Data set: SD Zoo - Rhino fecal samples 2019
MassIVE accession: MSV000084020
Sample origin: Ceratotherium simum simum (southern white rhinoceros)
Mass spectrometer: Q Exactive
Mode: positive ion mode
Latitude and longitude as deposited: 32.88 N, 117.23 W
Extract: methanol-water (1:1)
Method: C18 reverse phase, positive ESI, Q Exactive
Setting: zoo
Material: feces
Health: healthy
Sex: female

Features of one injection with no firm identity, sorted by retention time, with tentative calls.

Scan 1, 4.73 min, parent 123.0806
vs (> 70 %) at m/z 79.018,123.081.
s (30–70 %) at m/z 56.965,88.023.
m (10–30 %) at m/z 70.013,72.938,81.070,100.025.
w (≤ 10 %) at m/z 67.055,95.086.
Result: Likely formula C8H10O ([M+H]+, ion C8H11O+).

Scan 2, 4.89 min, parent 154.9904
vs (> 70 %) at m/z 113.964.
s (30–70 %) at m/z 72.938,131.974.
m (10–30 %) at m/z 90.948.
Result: Reads as inorganic or metal-containing ion.

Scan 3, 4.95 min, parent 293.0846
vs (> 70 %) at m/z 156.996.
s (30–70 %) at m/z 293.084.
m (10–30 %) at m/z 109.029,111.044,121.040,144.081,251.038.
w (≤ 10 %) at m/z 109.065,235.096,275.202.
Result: [M+H]+ of C15H16O4S, probably 4-((4-Isopropoxyphenyl)sulfonyl)phenol, CC(C)Oc1ccc(S(=O)(=O)c2ccc(O)cc2)cc1. Likely class: Benzene and substituted derivatives.
Peak formulas, by exact mass: m/z 109.029 C6H5O2+; m/z 109.065 C7H9O+; m/z 111.044 C6H7O2+; m/z 156.996 C6H5O3S+; m/z 235.096 C13H15O4+ (loss of C2H2S); m/z 251.038 C12H11O4S+ (loss of C3H6); m/z 293.084 precursor
Structure candidates for C15H16O4S [M+H]+, most likely first: 4-((4-Isopropoxyphenyl)sulfonyl)phenol, CC(C)Oc1ccc(S(=O)(=O)c2ccc(O)cc2)cc1: 0.81; something else: 0.19

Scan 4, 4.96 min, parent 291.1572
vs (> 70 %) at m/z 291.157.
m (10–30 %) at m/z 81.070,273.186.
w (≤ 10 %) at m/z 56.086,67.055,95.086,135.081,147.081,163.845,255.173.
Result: Composition C15H24NaO4+; not identified further. Another ion of the same compound would help confirm this.
Peak formulas, by exact mass: m/z 67.055 C5H7+; m/z 81.070 C6H9+; m/z 95.086 C7H11+; m/z 135.081 C9H11O+; m/z 147.081 C10H11O+; m/z 291.157 precursor

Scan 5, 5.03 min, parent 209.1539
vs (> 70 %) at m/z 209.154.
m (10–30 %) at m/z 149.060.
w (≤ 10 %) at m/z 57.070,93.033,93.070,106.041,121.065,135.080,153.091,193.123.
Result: Likely formula C13H20O2 ([M+H]+, ion C13H21O2+).
Peak formulas, by exact mass: m/z 57.070 C4H9+; m/z 93.033 C6H5O+; m/z 93.070 C7H9+; m/z 106.041 C7H6O+•; m/z 121.065 C8H9O+ (loss of C5H12O); m/z 135.080 C9H11O+ (loss of C4H10O); m/z 153.091 C9H13O2+ (loss of C4H8); m/z 193.123 C12H17O2+ (loss of CH4); m/z 209.154 precursor

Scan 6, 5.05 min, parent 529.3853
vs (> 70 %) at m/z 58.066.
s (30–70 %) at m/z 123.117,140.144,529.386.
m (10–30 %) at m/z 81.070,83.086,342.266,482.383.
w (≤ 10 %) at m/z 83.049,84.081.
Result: Likely formula C28H52N2O7 ([M+H]+, ion C28H53N2O7+).
Peak formulas, by exact mass: m/z 58.066 C3H8N+; m/z 81.070 C6H9+; m/z 83.049 C5H7O+; m/z 83.086 C6H11+; m/z 84.081 C5H10N+; m/z 123.117 C9H15+; m/z 140.144 C9H18N+; m/z 529.386 precursor

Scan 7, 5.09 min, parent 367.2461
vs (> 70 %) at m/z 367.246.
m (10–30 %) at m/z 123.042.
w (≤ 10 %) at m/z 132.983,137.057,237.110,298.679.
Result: Best ion formula, uncertain: C19H36NaO5+.
Peak formulas, by exact mass: m/z 123.042 C5H8NaO2+; m/z 137.057 C6H10NaO2+; m/z 237.110 C11H18NaO4+; m/z 367.246 precursor

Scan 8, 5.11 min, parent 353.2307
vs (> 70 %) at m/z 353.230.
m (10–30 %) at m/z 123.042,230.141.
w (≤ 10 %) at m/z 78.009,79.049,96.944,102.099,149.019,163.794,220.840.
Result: Best ion formula, uncertain: C18H34NaO5+. A better scan would help confirm this.

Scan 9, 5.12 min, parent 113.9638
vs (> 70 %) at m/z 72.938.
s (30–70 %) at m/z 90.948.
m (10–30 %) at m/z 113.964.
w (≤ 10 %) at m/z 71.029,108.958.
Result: Reads as iron adduct ion (FeC2H4NO+).

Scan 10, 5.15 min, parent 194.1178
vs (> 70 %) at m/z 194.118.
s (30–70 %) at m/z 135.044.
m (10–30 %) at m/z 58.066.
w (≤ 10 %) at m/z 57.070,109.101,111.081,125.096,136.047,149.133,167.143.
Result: Likely formula C11H16NO2 ([M]+, ion C11H16NO2+).
Peak formulas, by exact mass: m/z 57.070 C4H9+; m/z 58.066 C3H8N+; m/z 109.101 C8H13+ (loss of C3H3NO2); m/z 111.081 C7H11O+ (loss of C4H5NO); m/z 125.096 C8H13O+ (loss of C3H3NO); m/z 135.044 C8H7O2+ (loss of C3H9N); m/z 194.118 precursor
Structure candidates for C11H16NO2 [M]+, most likely first: (4-carboxyphenyl)methyl-trimethylazanium, C[N+](C)(C)Cc1ccc(C(=O)O)cc1: 0.46; something else: 0.54

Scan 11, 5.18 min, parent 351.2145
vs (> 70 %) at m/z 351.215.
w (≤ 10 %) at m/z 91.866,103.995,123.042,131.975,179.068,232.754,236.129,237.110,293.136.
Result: Best ion formula, uncertain: C18H32NaO5+. Another ion of the same compound would help confirm this.

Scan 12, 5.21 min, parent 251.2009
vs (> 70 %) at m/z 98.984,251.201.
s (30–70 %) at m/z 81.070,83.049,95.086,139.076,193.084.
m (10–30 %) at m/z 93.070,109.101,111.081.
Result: Composition C16H27O2+; not identified further.
Peak formulas, by exact mass: m/z 81.070 C6H9+; m/z 83.049 C5H7O+; m/z 93.070 C7H9+; m/z 95.086 C7H11+; m/z 109.101 C8H13+; m/z 111.081 C7H11O+; m/z 139.076 C8H11O2+; m/z 251.201 precursor

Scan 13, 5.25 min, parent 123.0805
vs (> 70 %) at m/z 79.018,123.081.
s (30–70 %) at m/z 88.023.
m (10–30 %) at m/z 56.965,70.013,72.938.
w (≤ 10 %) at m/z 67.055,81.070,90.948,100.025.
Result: Likely formula C8H10O ([M+H]+, ion C8H11O+).

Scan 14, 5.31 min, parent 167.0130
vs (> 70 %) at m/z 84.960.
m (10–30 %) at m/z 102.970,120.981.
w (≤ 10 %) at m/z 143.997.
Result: Reads as inorganic or metal-containing ion.

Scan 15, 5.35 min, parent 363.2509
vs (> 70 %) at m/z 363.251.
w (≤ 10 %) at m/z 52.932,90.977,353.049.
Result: Best ion formula, uncertain: C20H36NaO4+.

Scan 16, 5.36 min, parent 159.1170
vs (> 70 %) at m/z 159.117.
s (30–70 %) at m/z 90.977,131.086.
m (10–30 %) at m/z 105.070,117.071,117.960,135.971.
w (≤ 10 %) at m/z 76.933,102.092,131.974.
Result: Composition C12H15+; not identified further. A better scan would help confirm this.

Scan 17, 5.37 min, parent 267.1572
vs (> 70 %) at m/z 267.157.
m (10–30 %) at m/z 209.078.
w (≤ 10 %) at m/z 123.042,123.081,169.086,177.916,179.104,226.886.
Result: Best ion formula, uncertain: C13H24NaO4+.
Peak formulas, by exact mass: m/z 123.042 C5H8NaO2+; m/z 123.081 C8H11O+; m/z 169.086 C9H13O3+ (loss of C4H11NaO); m/z 179.104 C9H16NaO2+ (loss of C4H8O2); m/z 209.078 C9H14NaO4+ (loss of C4H10); m/z 267.157 precursor

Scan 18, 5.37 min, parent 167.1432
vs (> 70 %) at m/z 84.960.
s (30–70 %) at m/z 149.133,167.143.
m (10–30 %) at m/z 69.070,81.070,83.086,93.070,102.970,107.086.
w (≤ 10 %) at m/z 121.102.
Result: Composition C11H19O+; not identified further.

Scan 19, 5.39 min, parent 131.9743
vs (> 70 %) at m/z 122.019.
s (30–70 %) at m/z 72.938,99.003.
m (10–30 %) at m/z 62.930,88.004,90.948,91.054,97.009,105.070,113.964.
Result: Reads as inorganic or metal-containing ion.

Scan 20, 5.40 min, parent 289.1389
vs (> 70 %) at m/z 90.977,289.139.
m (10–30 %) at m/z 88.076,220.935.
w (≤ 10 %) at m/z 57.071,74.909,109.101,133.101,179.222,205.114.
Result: By mass alone: 88.076 C4H10NO+.

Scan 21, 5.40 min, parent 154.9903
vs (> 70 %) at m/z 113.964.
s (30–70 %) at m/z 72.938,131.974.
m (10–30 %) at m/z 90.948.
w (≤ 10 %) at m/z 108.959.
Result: Reads as inorganic or metal-containing ion.

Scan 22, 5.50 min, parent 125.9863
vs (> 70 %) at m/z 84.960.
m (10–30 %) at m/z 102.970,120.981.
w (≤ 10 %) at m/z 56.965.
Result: Reads as calcium adduct ion (CaC3H4NO2+).

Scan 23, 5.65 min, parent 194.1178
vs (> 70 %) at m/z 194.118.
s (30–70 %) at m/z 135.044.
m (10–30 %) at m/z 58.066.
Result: Tentatively (4-carboxyphenyl)methyl-trimethylazanium, C[N+](C)(C)Cc1ccc(C(=O)O)cc1 (C11H16NO2, [M]+).
Peak formulas, by exact mass: m/z 58.066 C3H8N+; m/z 135.044 C8H7O2+ (loss of C3H9N); m/z 194.118 precursor
Structure candidates for C11H16NO2 [M]+, most likely first: (4-carboxyphenyl)methyl-trimethylazanium, C[N+](C)(C)Cc1ccc(C(=O)O)cc1: 0.57; (3-carboxyphenyl)methyl-trimethylazanium, C[N+](C)(C)Cc1cccc(C(=O)O)c1: 0.06; something else: 0.37

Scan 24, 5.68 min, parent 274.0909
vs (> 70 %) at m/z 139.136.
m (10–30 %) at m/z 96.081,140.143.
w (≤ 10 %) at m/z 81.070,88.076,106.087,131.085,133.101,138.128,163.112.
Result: By mass alone: 106.087 C4H12NO2+, 96.081 C6H10N+, 88.076 C4H10NO+, 81.070 C6H9+.

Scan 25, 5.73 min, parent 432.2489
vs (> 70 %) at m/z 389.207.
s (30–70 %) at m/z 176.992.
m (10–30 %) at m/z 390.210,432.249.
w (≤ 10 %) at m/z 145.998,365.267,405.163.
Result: Probably LPE O-14:1, C19H40NO6P, as [M+Na]+.
Peak formulas, by exact mass: m/z 145.998 C2H6NNaO3P+; m/z 176.992 C3H7NaO5P+; m/z 389.207 C17H35NaO6P+ (loss of C2H5N); m/z 432.249 precursor

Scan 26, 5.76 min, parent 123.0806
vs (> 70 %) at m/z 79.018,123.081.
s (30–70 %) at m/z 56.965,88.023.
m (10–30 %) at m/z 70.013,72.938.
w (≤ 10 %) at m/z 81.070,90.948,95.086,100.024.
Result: Likely formula C8H10O ([M+H]+, ion C8H11O+).

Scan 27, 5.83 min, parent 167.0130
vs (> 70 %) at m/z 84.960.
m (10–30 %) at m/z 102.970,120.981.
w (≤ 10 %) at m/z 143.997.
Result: Reads as inorganic or metal-containing ion.

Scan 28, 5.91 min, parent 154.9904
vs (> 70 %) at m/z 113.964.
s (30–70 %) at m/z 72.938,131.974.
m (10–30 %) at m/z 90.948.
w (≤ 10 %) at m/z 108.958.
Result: Reads as inorganic or metal-containing ion.

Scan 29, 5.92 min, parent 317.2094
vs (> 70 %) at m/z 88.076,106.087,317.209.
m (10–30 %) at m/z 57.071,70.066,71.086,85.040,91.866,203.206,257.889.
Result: By mass alone: 106.087 C4H12NO2+, 88.076 C4H10NO+, 85.040 C3H5N2O+, 71.086 C5H11+, 70.066 C4H8N+. Possible markers: 70.066 (proline immonium).

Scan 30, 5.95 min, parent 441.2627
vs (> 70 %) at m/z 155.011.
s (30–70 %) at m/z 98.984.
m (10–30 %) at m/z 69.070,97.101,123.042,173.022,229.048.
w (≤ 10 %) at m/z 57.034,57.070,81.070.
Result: A weak lead: LPG O-14:1, C20H41O8P, [M+H]+.
Peak formulas, by exact mass: m/z 57.034 C3H5O+; m/z 57.070 C4H9+; m/z 69.070 C5H9+; m/z 81.070 C6H9+; m/z 97.101 C7H13+; m/z 98.984 H4O4P+; m/z 155.011 C3H8O5P+; m/z 173.022 C3H10O6P+; m/z 229.048 C6H14O7P+

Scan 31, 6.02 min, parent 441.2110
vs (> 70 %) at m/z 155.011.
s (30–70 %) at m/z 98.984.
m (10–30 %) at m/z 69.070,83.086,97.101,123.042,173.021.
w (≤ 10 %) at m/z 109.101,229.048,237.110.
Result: By mass alone: 109.101 C8H13+, 97.101 C7H13+, 83.086 C6H11+, 69.070 C5H9+. Tentative formulas, best first: C20H34NaO9+, score 0.08.

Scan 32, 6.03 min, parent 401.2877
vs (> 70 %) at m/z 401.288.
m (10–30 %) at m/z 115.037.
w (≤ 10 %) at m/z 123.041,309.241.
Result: Best ion formula, uncertain: C20H42NaO6+.
Peak formulas, by exact mass: m/z 115.037 C3H8NaO3+; m/z 309.241 C17H34NaO3+ (loss of C3H8O3); m/z 401.288 precursor

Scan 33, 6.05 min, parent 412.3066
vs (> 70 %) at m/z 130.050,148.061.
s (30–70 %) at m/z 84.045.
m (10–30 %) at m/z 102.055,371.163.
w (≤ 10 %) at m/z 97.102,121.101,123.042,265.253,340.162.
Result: A weak lead: FA 18:1 amide of glutamic acid, C23H41NO5, [M+H]+.
Peak formulas, by exact mass: m/z 84.045 C4H6NO+; m/z 97.102 C7H13+; m/z 102.055 C4H8NO2+; m/z 121.101 C9H13+; m/z 130.050 C5H8NO3+; m/z 148.061 C5H10NO4+; m/z 265.253 C18H33O+

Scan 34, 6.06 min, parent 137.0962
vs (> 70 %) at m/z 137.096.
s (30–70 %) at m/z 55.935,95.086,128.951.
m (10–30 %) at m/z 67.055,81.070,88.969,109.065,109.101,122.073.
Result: Composition C9H13O+; not identified further.
Peak formulas, by exact mass: m/z 67.055 C5H7+ (loss of C4H6O); m/z 81.070 C6H9+ (loss of C3H4O); m/z 95.086 C7H11+ (loss of C2H2O); m/z 109.065 C7H9O+ (loss of C2H4); m/z 109.101 C8H13+ (loss of CO); m/z 122.073 C8H10O+•; m/z 137.096 precursor
